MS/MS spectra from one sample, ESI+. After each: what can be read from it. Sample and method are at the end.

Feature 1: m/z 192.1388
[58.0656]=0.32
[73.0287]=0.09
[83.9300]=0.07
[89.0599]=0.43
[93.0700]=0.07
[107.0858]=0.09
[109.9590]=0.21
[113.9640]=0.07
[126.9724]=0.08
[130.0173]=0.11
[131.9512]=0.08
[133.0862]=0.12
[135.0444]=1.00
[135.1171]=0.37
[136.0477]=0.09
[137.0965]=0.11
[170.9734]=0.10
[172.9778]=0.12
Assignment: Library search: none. No formula scored well. Low-mass fragments fit 137.0965 C9H13O+, 135.1171 C10H15+, 107.0858 C8H11+, 93.0700 C7H9+, 58.0656 C3H8N+. Elutes at 3.1 min.

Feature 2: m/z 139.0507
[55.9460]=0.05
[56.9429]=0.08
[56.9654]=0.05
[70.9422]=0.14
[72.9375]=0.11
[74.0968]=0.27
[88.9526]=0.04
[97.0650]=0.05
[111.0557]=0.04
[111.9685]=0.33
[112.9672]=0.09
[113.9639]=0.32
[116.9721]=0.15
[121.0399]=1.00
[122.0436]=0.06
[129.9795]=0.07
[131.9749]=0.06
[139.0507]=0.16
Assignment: Likely formula C6H6N2O2 ([M+H]+, ion C6H7N2O2+). Some main peaks are unassigned, so the spectrum may be mixed. Elutes at 3.4 min.

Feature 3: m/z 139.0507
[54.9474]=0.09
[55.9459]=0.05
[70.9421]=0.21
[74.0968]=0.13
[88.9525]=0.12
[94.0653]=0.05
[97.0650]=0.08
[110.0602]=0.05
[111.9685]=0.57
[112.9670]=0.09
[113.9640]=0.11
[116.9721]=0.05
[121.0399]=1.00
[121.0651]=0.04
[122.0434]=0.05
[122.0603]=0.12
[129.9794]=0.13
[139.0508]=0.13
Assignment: Likely formula C6H6N2O2 ([M+H]+, ion C6H7N2O2+). Elutes at 0.8 min.

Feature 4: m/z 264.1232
[62.0230]=0.02 CH4NO2+
[75.1105]=0.02
[122.0714]=0.07
[192.1024]=0.25 C11H14NO2+ (C3H4O2 lost)
[193.2197]=0.02
[246.1125]=0.03 C14H16NO3+ (H2O lost)
[248.1285]=0.03
[264.1233]=1.00 C14H18NO4+ (precursor)
Assignment: Tentative composition C14H18NO4+. (p = 0.88). Elutes at 0.3 min.
Candidates for C14H17NO4 [M+H]+, with the chance of each: Cc1cc2c(c(=O)n1CCC(=O)O)C=CC(C)(C)O2: 0.13; not listed: 0.87

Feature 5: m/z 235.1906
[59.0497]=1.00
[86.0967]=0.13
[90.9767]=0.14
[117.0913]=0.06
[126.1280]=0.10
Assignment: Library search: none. No formula scored well. Low-mass fragments fit 126.1280 C8H16N+, 117.0913 C6H13O2+, 86.0967 C5H12N+, 59.0497 C3H7O+. Elutes at 3.6 min.

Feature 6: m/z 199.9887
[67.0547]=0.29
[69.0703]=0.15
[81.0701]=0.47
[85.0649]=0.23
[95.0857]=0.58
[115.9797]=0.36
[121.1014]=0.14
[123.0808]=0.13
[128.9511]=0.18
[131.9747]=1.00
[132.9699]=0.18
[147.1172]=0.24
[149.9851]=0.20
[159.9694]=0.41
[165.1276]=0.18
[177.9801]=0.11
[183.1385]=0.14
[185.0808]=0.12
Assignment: Likely inorganic or metal-containing ion. (p = 0.80). Elutes at 3.5 min.

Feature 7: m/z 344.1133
[89.0598]=0.05 C4H9O2+
[90.9768]=0.11
[105.0336]=0.04 C7H5O+
[163.0754]=0.10 C10H11O2+ (C8H7NO4 lost)
[298.0707]=0.12 C16H12NO5+ (C2H6O lost)
[316.0820]=1.00 C16H14NO6+ (C2H4 lost)
[317.0861]=0.18
Assignment: Likely formula C18H17NO6 ([M+H]+, ion C18H18NO6+). (p = 0.76). Elutes at 3.5 min.

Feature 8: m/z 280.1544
[164.1074]=0.09 C10H14NO+ (C5H8O3 lost)
[216.9514]=0.06
[234.1127]=0.37 C13H16NO3+ (C2H6O lost)
[235.1162]=0.06
[238.0855]=0.05
[262.1442]=1.00 C15H20NO3+ (H2O lost)
[263.1476]=0.21
[280.1548]=0.44 C15H22NO4+ (precursor)
Assignment: Ion formula C15H22NO4+; adduct and structure open. This scan alone may not settle the call. (p = 0.98). Elutes at 1.9 min.

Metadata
Acquired on: Q Exactive
Study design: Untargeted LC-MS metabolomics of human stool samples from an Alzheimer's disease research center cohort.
Run details: run type: pooled QC
Title: U19 Stanford ADRC Samples
